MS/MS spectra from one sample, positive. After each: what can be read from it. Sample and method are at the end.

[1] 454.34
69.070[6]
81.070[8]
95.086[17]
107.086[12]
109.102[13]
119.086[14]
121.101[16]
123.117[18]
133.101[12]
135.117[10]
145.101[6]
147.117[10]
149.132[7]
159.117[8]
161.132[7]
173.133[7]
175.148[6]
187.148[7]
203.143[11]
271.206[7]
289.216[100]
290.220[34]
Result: Tentative composition C30H45O3+. The selected precursor is its M+1 isotope peak. Retention 355 s.

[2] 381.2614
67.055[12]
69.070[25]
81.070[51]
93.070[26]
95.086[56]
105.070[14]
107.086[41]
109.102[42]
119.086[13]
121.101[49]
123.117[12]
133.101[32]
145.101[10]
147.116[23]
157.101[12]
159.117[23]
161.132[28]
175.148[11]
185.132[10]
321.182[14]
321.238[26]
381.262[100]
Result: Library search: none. Formula: undetermined. By mass alone: 157.101 C12H13+, 119.086 C9H11+, 109.102 C8H13+, 107.086 C8H11+, 105.070 C8H9+, 95.086 C7H11+, 93.070 C7H9+, 81.070 C6H9+, 69.070 C5H9+, 67.055 C5H7+. Retention 353 s.

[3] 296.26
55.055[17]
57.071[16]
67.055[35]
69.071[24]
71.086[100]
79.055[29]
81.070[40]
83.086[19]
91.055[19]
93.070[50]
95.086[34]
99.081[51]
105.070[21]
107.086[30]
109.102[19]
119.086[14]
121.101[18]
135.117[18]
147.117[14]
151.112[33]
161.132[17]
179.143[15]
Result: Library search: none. Formula: undetermined. By mass alone: 151.112 C10H15O+, 109.102 C8H13+, 107.086 C8H11+, 99.081 C6H11O+, 95.086 C7H11+, 93.070 C7H9+, 91.055 C7H7+, 83.086 C6H11+, 81.070 C6H9+, 79.055 C6H7+, 71.086 C5H11+, 69.071 C5H9+, 67.055 C5H7+, 57.071 C4H9+, 55.055 C4H7+. Commonly read as 91.055 (benzyl or tropylium), though other structures fit. Retention 353 s.

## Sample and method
Sample origin: Euphorbiaceae
MS platform: Q-Exactive Plus
Preparation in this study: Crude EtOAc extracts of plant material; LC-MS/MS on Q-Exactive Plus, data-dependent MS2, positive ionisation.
Extract: ethyl acetate
Material: plant crude extract
Setting: New Caledonia
Method: Q-Exactive Plus, ddMS2, positive mode
Study: New Caledonian Euphorbiaceae part2
